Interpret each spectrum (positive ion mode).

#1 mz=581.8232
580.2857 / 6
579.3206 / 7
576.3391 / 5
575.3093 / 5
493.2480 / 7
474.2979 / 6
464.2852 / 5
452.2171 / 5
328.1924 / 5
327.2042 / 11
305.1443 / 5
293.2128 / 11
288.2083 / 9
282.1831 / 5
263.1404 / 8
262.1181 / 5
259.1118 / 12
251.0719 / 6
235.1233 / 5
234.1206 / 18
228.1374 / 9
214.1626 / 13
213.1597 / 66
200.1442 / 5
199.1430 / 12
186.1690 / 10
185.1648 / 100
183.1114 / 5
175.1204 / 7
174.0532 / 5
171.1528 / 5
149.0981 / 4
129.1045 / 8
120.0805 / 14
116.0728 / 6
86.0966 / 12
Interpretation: Low-mass fragments fit 86.0966 C5H12N+. It comes off at 271 s.

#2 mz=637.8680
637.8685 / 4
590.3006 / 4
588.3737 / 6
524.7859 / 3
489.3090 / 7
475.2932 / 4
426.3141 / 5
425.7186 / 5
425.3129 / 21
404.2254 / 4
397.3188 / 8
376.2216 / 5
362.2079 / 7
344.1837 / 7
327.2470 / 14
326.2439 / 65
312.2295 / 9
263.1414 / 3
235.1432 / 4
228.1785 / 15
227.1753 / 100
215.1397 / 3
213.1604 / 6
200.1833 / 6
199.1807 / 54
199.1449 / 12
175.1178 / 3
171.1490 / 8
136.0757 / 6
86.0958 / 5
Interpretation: Low-mass fragments fit 171.1490 C9H19N2O+, 136.0757 C8H10NO+, 86.0958 C5H12N+. It comes off at 269 s.

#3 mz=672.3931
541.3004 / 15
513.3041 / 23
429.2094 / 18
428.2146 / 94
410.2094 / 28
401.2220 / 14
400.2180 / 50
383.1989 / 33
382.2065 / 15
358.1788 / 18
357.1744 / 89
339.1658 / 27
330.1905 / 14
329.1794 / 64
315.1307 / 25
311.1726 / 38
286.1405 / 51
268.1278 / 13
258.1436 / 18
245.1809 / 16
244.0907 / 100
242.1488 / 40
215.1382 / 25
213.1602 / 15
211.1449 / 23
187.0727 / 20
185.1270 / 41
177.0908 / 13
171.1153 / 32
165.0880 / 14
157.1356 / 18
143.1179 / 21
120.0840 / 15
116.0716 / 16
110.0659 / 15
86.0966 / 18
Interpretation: Low-mass fragments fit 143.1179 C7H15N2O+, 86.0966 C5H12N+. It comes off at 248 s.

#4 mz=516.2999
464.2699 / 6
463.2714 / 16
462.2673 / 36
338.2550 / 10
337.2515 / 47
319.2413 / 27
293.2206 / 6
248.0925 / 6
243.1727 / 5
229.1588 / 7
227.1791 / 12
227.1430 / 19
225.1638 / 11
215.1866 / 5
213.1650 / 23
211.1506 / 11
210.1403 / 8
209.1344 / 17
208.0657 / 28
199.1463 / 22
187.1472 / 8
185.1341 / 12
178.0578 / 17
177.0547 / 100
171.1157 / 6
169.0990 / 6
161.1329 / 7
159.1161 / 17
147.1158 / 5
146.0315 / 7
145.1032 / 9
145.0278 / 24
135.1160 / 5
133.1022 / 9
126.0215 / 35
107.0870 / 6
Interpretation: [M+H]+ of C26H45NO7S; probably taurohyocholic acid, CC(CCC(=O)NCCS(=O)(=O)O)C1CCC2C3C(O)C(O)C4CC(O)CCC4(C)C3CCC12C or a near isomer. Class: Steroids and steroid derivatives. Confidence 0.78. It comes off at 260 s.
Possible structures for C26H45NO7S [M+H]+ (probability): taurohyocholic acid, CC(CCC(=O)NCCS(=O)(=O)O)C1CCC2C3C(O)C(O)C4CC(O)CCC4(C)C3CCC12C: 0.35; CC(CCC(=O)NCCS(=O)(=O)O)C1CCC2C3(O)CCC4CC(O)CCC4(C)C3CC(O)C12C: 0.15; something else: 0.50
Peak formulas, by exact mass: m/z 462.2673 C26H40NO4S+ (loss of 3 H2O); m/z 337.2515 C24H33O+; m/z 319.2413 C24H31+; m/z 248.0925 C13H14NO4+; m/z 229.1588 C16H21O+; m/z 227.1791 C17H23+; m/z 227.1430 C16H19O+; m/z 225.1638 C17H21+; m/z 211.1506 C13H23S+; m/z 187.1472 C14H19+; m/z 177.0547 C10H9O3+; m/z 171.1157 C13H15+; m/z 161.1329 C12H17+; m/z 159.1161 C12H15+; m/z 147.1158 C11H15+; m/z 145.0278 C9H5O2+; m/z 135.1160 C10H15+; m/z 126.0215 C2H8NO3S+

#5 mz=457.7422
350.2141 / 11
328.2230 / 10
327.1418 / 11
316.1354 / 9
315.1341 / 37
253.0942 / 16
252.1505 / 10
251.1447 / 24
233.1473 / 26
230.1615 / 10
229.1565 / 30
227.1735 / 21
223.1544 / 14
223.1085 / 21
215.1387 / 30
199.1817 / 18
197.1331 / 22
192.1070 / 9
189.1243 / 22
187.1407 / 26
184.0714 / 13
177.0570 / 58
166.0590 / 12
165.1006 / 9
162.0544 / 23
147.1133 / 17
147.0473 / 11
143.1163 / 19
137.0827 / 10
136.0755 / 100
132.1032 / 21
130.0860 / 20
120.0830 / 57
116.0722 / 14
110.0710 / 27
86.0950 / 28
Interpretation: Low-mass fragments fit 136.0755 C8H10NO+, 130.0860 C6H12NO2+, 110.0710 C5H8N3+. It comes off at 235 s.

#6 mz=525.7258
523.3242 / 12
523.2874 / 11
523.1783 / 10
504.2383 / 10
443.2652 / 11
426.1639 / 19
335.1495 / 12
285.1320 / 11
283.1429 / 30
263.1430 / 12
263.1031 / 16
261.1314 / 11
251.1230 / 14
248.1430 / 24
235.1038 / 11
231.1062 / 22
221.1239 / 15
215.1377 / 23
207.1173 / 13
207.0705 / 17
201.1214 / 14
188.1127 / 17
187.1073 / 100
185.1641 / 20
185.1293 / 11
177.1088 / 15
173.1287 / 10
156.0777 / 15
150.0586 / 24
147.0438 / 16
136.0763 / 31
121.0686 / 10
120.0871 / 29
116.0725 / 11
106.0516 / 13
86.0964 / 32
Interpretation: Low-mass fragments fit 136.0763 C8H10NO+, 86.0964 C5H12N+. It comes off at 246 s.

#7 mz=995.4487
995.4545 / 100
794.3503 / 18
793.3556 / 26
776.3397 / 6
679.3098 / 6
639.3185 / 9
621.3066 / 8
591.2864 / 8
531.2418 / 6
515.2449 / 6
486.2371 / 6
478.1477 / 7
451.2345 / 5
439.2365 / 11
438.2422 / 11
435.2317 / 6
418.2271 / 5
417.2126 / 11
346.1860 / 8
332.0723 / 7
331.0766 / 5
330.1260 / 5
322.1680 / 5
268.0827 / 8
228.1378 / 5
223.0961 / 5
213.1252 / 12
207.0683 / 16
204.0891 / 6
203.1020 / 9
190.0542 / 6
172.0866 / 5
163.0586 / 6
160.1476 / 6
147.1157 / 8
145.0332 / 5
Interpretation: Low-mass fragments fit 172.0866 C10H10N3+. It comes off at 224 s.

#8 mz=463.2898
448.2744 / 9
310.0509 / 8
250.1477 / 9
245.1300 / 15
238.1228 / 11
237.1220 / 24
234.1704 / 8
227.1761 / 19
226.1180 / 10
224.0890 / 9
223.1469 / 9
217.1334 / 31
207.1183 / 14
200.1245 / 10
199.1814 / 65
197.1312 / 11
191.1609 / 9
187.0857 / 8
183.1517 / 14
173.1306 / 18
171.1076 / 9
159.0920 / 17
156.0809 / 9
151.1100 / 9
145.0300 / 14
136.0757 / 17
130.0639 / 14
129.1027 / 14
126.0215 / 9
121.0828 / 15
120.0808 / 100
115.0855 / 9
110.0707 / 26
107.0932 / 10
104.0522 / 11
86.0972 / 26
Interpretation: Low-mass fragments fit 159.0920 C10H11N2+, 156.0809 C11H10N+, 136.0757 C8H10NO+, 129.1027 C6H13N2O+, 110.0707 C5H8N3+. It comes off at 238 s.

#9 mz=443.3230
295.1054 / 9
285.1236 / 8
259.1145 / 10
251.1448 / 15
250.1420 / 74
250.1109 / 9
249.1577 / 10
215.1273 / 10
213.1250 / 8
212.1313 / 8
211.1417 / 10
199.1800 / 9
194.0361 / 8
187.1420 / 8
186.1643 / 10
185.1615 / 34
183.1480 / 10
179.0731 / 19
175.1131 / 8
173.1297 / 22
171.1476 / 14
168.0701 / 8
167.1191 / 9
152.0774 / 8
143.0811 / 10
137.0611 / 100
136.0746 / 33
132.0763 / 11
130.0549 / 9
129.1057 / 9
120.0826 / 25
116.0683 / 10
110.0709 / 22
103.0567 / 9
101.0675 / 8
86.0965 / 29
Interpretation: Low-mass fragments fit 143.0811 C6H11N2O2+, 110.0709 C5H8N3+, 86.0965 C5H12N+. It comes off at 235 s.

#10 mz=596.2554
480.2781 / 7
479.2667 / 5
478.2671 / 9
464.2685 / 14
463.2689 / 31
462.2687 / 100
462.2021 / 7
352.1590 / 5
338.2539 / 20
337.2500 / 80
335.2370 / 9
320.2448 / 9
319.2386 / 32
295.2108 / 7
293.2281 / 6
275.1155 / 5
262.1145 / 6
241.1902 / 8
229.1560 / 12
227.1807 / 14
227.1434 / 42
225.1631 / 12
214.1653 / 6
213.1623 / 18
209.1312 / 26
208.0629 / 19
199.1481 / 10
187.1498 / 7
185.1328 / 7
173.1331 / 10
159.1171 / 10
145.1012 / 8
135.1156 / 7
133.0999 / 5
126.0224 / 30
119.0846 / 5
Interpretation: Tentatively 3-Sulfocholyltaurine, CC(CCC(=O)NCCS(=O)(=O)O)C1CCC2C3C(O)CC4CC(OS(=O)(=O)O)CCC4(C)C3CC(O)C12C or a related isomer (C26H45NO10S2, [M+H]+). Class: Steroids and steroid derivatives. Confidence 0.52. It comes off at 249 s.
Possible structures for C26H45NO10S2 [M+H]+ (probability): 3-Sulfocholyltaurine, CC(CCC(=O)NCCS(=O)(=O)O)C1CCC2C3C(O)CC4CC(OS(=O)(=O)O)CCC4(C)C3CC(O)C12C: 0.40; CC(CCC(=O)NCCS(=O)(=O)O)C1CCC2C3C(OS(=O)(=O)O)CC4CC(O)CCC4(C)C3CC(O)C12C: 0.13; CC(CCC(=O)NCCS(=O)(=O)O)C1CCC2C3C(OS(=O)(=O)O)C(O)C4CC(O)CCC4(C)C3CCC12C: 0.06; something else: 0.41
Peak formulas, by exact mass: m/z 479.2667 C23H43O8S+; m/z 478.2671 C23H44NO5S2+; m/z 464.2685 C22H42NO7S+; m/z 335.2370 C24H31O+; m/z 295.2108 C14H31O6+; m/z 293.2281 C19H33S+; m/z 227.1434 C16H19O+; m/z 225.1631 C17H21+; m/z 209.1312 C16H17+; m/z 208.0629 C7H14NO4S+; m/z 199.1481 C15H19+; m/z 185.1328 C14H17+; m/z 173.1331 C13H17+; m/z 159.1171 C12H15+; m/z 145.1012 C11H13+; m/z 135.1156 C10H15+; m/z 126.0224 C2H8NO3S+; m/z 119.0846 C9H11+

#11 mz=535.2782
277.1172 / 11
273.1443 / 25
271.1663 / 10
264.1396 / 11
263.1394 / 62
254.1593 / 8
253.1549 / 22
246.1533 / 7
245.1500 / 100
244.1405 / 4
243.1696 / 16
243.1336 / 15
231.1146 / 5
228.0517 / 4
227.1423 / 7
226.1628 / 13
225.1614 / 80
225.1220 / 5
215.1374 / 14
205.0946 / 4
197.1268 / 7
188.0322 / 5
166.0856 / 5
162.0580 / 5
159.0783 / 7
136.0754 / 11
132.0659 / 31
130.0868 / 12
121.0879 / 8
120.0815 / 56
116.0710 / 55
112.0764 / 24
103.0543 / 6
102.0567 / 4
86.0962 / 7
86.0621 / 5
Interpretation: C26H39N4O8+; most likely C26H38N4O8 as [M+H]+. No structure assigned. Class: Polypeptides. Confidence 0.90. It comes off at 223 s.
Peak formulas, by exact mass: m/z 277.1172 C14H17N2O4+; m/z 273.1443 C12H21N2O5+; m/z 263.1394 C14H19N2O3+; m/z 253.1549 C13H21N2O3+; m/z 245.1500 C11H21N2O4+; m/z 243.1696 C12H23N2O3+; m/z 243.1336 C11H19N2O4+; m/z 227.1423 C16H19O+; m/z 225.1220 C11H17N2O3+; m/z 166.0856 C9H12NO2+; m/z 136.0754 C8H10NO+; m/z 132.0659 C5H10NO3+; m/z 130.0868 C6H12NO2+; m/z 116.0710 C5H10NO2+; m/z 112.0764 C6H10NO+; m/z 103.0543 C8H7+; m/z 86.0962 C5H12N+

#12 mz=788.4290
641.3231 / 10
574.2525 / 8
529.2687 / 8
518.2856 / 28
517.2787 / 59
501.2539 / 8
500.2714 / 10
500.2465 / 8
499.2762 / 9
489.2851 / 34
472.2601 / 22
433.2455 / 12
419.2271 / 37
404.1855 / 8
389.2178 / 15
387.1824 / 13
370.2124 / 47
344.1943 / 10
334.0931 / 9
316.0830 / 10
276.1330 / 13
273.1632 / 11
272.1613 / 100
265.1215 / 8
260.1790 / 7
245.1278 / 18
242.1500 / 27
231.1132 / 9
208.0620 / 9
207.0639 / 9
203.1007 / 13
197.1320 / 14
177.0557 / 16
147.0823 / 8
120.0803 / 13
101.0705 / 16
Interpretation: Low-mass fragments fit 101.0705 C4H9N2O+. It comes off at 239 s.

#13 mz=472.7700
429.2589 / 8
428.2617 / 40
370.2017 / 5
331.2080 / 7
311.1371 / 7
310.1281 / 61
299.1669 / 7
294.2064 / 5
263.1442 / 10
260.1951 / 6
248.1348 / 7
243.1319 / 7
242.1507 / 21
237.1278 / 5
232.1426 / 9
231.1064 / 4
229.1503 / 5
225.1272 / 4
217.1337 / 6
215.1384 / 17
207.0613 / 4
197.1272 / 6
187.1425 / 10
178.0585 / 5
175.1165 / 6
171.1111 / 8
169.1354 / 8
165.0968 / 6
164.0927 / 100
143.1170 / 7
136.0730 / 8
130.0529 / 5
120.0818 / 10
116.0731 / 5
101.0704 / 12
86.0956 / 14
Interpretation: Low-mass fragments fit 101.0704 C4H9N2O+, 86.0956 C5H12N+. It comes off at 226 s.

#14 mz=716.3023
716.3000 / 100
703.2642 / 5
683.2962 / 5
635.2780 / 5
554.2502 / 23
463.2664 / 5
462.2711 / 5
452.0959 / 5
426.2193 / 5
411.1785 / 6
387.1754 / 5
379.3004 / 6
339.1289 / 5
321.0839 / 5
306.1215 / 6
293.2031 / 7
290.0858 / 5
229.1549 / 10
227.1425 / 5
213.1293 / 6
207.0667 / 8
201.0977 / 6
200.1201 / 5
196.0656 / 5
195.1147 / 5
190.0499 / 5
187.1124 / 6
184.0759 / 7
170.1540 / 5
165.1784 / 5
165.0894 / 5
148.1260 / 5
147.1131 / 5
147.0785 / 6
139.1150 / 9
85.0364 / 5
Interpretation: Mass differences fit C6H10O5 to 554.2502. Low-mass fragments fit 170.1540 C10H20NO+. It comes off at 260 s.

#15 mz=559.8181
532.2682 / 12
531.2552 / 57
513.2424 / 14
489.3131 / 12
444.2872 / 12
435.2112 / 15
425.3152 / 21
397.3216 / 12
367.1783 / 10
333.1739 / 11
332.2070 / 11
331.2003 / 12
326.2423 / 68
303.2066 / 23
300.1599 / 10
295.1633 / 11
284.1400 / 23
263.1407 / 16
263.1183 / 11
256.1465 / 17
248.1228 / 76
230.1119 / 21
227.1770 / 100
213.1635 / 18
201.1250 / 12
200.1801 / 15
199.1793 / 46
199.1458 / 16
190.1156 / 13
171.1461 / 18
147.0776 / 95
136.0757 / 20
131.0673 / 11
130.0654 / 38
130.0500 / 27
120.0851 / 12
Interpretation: Low-mass fragments fit 136.0757 C8H10NO+, 130.0654 C9H8N+, 130.0500 C5H8NO3+. It comes off at 269 s.

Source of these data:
Sample origin: Mus musculus
Instrument: maXis
Preparation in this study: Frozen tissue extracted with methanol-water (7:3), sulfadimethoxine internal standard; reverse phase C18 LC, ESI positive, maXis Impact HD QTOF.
This injection: background: antibiotic treated (ampicillin, vancomycin, neomycin, metronidazole); method: C18 reverse phase, ESI positive, maXis Impact HD; health: healthy; extract: methanol-water (7:3); treatment: vehicle gavage; material: caecum
Study: Antibiotic Mice All Tissue
Keywords: Antibiotics, Bile Acids, Mice tissue
MassIVE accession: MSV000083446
